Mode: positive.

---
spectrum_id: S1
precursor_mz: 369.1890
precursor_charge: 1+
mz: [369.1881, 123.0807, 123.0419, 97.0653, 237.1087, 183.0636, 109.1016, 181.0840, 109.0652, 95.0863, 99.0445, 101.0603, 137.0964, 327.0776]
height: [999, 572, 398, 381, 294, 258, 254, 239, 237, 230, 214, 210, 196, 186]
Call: No confident formula. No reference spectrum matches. RT = 8.9 min

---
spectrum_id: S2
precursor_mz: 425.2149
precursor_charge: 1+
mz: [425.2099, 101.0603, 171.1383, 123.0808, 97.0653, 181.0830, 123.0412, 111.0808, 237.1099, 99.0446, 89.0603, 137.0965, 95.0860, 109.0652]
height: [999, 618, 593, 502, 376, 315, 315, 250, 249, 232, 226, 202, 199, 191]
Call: Low-mass fragments fit 89.0603 C4H9O2+. Often a marker: 89.0603 (polyethylene glycol unit); isomers are possible. Candidate ion formulas, none certain: C17H33N2O10+, score 0.10. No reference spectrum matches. RT = 9.1 min

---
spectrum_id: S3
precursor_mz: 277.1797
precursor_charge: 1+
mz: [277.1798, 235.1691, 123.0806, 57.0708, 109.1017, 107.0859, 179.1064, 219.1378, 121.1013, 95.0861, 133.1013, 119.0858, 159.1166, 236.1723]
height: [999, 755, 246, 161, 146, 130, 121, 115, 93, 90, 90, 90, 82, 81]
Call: Tentative composition C17H25O3+. RT = 9.2 min.
Annotated peaks: 57.0708 C4H9+; 95.0861 C7H11+ (C10H14O3 lost); 107.0859 C8H11+ (C9H14O3 lost); 109.1017 C8H13+ (C9H12O3 lost); 119.0858 C9H11+ (C8H14O3 lost); 133.1013 C10H13+ (C7H12O3 lost); 159.1166 C12H15+ (C5H10O3 lost); 179.1064 C11H15O2+ (C6H10O lost); 219.1378 C14H19O2+ (C3H6O lost); 235.1691 C15H23O2+ (C2H2O lost); 277.1798 precursor

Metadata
Mass spectrometer: Q Exactive
This injection: run type: blank; method: Pos mode, MS2
Data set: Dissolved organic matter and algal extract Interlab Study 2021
Keywords: Marine water, Phytoplankton
